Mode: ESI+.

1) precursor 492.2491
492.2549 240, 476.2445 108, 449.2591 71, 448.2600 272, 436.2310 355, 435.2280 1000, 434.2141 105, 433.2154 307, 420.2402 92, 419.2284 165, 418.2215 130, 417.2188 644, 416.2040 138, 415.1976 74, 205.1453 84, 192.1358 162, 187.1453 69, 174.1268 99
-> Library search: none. Formula: undetermined. Neutral losses: CO2 to 448.2600, C2H5NO2 to 417.2188. Retention 256 s.

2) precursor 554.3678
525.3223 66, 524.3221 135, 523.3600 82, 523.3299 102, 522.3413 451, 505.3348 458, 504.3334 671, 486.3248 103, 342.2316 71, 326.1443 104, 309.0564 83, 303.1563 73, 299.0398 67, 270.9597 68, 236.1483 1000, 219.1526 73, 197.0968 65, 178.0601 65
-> Tentative composition C30H52NO8+. Retention 303 s.
Peak assignments: 197.0968 C14H13O+; 236.1483 C10H22NO5+; 504.3334 C29H46NO6+ (loss of CH6O2); 522.3413 C29H48NO7+ (loss of CH4O); 524.3221 C28H46NO8+ (loss of C2H6)

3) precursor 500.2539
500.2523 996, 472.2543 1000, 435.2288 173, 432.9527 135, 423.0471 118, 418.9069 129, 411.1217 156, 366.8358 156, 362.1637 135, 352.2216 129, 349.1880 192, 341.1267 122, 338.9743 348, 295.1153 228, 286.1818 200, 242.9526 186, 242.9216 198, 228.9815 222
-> Tentative composition C30H34N3O4+. Retention 253 s.

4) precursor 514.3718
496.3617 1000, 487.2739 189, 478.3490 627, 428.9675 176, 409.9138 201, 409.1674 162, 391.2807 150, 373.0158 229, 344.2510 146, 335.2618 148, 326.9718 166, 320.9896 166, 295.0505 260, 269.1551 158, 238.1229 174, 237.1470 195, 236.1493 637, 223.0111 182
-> Tentative composition C28H52NO7+. This scan alone may not settle the call. Retention 335 s.

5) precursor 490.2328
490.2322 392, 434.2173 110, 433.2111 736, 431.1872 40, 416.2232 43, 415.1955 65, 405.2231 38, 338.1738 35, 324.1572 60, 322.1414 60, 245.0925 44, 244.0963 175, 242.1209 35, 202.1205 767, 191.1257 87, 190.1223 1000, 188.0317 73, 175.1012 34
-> Tentative composition C28H32N3O5+. This ion alone may not settle the call. Retention 300 s.
Peak assignments: 190.1223 C12H16NO+; 244.0963 C14H14NO3+; 245.0925 C13H13N2O3+; 416.2232 C27H30NO3+ (loss of CH2N2O2); 433.2111 C26H29N2O4+ (loss of C2H3NO); 490.2322 C28H32N3O5+ precursor

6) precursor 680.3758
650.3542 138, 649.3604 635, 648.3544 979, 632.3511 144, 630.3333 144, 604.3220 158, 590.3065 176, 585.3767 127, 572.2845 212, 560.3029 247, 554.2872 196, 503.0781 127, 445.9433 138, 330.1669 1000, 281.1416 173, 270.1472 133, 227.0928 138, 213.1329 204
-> Tentative composition C37H55NNaO9+. Retention 330 s.
Peak assignments: 227.0928 C14H13NO2+•; 270.1472 C15H21NNaO2+; 281.1416 C18H19NO2+•; 330.1669 C17H25NNaO4+; 590.3065 C33H45NNaO7+ (loss of C4H10O2); 604.3220 C34H47NNaO7+ (loss of C3H8O2); 649.3604 C36H52NNaO8+•

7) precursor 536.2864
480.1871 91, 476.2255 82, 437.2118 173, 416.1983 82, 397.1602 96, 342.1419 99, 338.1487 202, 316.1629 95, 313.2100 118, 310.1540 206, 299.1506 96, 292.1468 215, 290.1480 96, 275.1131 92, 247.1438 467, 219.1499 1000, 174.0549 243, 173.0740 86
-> Tentative composition C29H38N5O5+. Retention 347 s.
Peak assignments: 174.0549 C10H8NO2+; 219.1499 C13H19N2O+; 247.1438 C14H19N2O2+; 275.1131 C13H15N4O3+; 292.1468 C20H20O2+•; 299.1506 C16H19N4O2+; 310.1540 C18H20N3O2+; 313.2100 C14H27N5O3+•; 338.1487 C19H20N3O3+ (loss of C10H18N2O2)
Candidates for C29H37N5O5 [M+H]+, with the chance of each: Nc1cccn(C(CC2CCCCC2)C(=O)NC(CC2CCNC2=O)C(=O)C(=O)NCc2ccccc2)c1=O 0.08; CC(C)C(NC(=O)C(N)Cc1ccccc1)C(=O)NC(CCC(=O)O)C(=O)NCCc1c[nH]c2ccccc12 (in silico) 0.05; other 0.87

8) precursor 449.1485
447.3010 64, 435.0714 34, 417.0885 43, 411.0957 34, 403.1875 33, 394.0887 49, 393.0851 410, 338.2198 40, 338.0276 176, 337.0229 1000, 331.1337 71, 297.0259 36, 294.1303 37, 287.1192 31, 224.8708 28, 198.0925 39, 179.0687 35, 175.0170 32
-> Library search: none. Candidate ion formulas, none certain: C20H25N4O6S+, score 0.13. Neutral losses: C4H8 to 393.0851. Retention 306 s.

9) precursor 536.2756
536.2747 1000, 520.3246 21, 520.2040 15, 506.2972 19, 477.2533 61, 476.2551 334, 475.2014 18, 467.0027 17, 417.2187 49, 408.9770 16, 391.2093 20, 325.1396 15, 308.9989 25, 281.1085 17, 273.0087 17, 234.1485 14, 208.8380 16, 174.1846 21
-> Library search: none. Formula: undetermined. Neutral losses: C2H4O2 to 476.2551. Retention 270 s.

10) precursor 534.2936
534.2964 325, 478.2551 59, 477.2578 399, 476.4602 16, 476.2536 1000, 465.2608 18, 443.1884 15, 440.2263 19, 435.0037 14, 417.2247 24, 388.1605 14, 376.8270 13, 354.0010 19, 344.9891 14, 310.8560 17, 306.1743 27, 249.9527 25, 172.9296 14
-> Tentative composition C31H40N3O5+. Retention 276 s.
Peak assignments: 476.2536 C28H34N3O4+ (loss of C3H6O); 534.2964 C31H40N3O5+ precursor

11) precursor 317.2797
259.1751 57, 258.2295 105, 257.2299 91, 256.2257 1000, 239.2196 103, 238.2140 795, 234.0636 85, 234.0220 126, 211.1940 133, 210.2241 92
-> Tentative composition C17H37N2O3+. Retention 284 s.

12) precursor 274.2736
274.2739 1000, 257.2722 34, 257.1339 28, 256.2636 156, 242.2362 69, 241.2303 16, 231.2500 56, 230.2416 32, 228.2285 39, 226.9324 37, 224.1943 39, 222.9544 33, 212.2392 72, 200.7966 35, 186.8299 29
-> Tentative composition C16H36NO2+. Retention 319 s.

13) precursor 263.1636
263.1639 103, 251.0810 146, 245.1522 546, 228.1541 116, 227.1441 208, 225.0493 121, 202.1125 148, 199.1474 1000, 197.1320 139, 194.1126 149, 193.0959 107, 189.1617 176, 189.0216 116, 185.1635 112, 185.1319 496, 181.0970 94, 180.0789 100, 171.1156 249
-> C16H23O3+; most likely C16H22O3 as [M+H]+. No structure assigned. Retention 265 s.
Peak assignments: 185.1319 C14H17+ (loss of C2H6O3); 197.1320 C15H17+ (loss of CH6O3); 199.1474 C15H19+ (loss of CH2O2 + H2O); 245.1522 C16H21O2+ (loss of H2O); 263.1639 C16H23O3+ precursor

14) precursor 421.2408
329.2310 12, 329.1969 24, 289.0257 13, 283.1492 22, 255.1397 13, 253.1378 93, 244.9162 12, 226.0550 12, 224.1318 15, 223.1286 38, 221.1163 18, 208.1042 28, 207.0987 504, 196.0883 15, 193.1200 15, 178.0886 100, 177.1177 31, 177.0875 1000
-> [M+H]+ of C16H32N6O7, probably COCOCN(COC)c1nc(N(COC)COC)nc(N(COC)COC)n1. Likely class: Organonitrogen compounds. Retention 275 s.
Peak assignments: 207.0987 C8H11N6O+
Candidates for C16H32N6O7 [M+H]+, with the chance of each: COCOCN(COC)c1nc(N(COC)COC)nc(N(COC)COC)n1 0.74; other 0.26

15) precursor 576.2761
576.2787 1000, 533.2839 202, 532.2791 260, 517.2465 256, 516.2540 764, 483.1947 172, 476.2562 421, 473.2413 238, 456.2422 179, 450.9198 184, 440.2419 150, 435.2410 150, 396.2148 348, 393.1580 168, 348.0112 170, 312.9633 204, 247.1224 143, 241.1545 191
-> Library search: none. Formula: undetermined. Neutral losses: C2H4O2 to 516.2540, C6H12O6 to 396.2148. Retention 347 s.

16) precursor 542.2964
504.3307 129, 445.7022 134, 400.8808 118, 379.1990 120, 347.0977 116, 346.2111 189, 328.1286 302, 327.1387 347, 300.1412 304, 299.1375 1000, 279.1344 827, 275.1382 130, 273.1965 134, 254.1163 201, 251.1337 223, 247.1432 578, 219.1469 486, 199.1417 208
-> Tentative composition C28H40N5O6+. Retention 300 s.
Peak assignments: 247.1432 C14H19N2O2+; 251.1337 C8H19N4O5+; 273.1965 C17H25N2O+; 275.1382 C15H19N2O3+; 279.1344 C14H19N2O4+; 328.1286 C17H18N3O4+; 346.2111 C19H28N3O3+ (loss of C9H12N2O3); 347.0977 C15H15N4O6+ (loss of C13H25N)

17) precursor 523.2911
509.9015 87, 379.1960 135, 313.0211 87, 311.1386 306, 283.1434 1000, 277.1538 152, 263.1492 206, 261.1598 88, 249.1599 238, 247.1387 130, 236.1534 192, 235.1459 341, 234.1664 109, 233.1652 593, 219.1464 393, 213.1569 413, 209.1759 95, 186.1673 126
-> Tentative composition C29H39N4O5+. Retention 334 s.
Peak assignments: 209.1759 C11H21N4+; 233.1652 C14H21N2O+; 247.1387 C9H19N4O4+; 249.1599 C14H21N2O2+; 261.1598 C15H21N2O2+; 263.1492 C13H19N4O2+; 277.1538 C15H21N2O3+; 283.1434 C17H19N2O2+; 311.1386 C18H19N2O3+; 379.1960 C18H27N4O5+ (loss of C11H12)

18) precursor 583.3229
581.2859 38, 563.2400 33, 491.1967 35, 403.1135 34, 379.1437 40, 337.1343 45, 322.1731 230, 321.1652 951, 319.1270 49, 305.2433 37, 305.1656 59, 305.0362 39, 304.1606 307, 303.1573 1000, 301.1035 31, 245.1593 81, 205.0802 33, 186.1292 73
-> The ion is C32H48NaO8+. This ion alone may not settle the call. Retention 265 s.

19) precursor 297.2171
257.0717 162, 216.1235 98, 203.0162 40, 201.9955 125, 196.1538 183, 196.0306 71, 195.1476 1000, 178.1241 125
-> Tentative composition C16H29N2O3+. This scan alone may not settle the call. Retention 284 s.

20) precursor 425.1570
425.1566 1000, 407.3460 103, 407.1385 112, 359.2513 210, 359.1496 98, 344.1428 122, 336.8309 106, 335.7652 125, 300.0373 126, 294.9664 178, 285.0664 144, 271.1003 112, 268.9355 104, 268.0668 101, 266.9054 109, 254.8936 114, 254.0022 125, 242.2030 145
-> Tentative composition C22H26NaO7+. This scan alone may not settle the call. Some main peaks are unassigned, so the spectrum may be mixed. Retention 304 s.

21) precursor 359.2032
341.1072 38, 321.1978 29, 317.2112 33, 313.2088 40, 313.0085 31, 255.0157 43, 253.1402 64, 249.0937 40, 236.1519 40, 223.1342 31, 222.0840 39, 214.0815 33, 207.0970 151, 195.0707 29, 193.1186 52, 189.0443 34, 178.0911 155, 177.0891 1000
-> Tentative composition C14H27N6O5+. This ion alone may not settle the call. Retention 266 s.
Peak assignments: 207.0970 C7H15N2O5+ (loss of C7H12N4); 253.1402 C10H17N6O2+ (loss of C4H10O3)

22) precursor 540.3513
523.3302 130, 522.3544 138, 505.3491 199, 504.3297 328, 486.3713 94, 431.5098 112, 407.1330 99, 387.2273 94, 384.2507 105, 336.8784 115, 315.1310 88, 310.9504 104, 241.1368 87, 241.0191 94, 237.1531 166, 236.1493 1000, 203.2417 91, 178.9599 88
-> Tentative composition C29H50NO8+. This scan alone may not settle the call. Retention 280 s.
Peak assignments: 236.1493 C10H22NO5+; 384.2507 C21H36O6+•; 504.3297 C29H46NO6+ (loss of 2 H2O)

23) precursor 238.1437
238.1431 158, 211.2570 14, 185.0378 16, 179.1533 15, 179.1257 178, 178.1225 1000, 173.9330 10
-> Tentative composition C13H20NO3+. Retention 294 s.
Peak assignments: 178.1225 C11H16NO+ (loss of C2H4O2); 238.1431 C13H20NO3+ precursor

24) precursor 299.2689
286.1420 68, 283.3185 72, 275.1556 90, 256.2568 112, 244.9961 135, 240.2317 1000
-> Tentative composition C17H35N2O2+. Retention 334 s.
Peak assignments: 240.2317 C15H30NO+ (loss of C2H5NO)

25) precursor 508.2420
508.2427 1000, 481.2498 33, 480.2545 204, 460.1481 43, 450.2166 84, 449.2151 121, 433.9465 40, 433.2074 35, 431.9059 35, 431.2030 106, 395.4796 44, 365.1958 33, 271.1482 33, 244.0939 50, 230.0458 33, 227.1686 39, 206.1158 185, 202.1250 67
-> Tentative composition C28H34N3O6+. This scan alone may not settle the call. Retention 276 s.

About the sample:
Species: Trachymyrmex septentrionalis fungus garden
Mass spectrometer: maXis
Study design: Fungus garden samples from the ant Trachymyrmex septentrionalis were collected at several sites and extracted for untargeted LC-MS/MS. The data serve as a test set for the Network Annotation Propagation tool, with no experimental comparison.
This injection: extract: dichloromethane/methanol; method: C18 reversed phase, ESI, maXis Q-TOF; material: fungus garden
Project: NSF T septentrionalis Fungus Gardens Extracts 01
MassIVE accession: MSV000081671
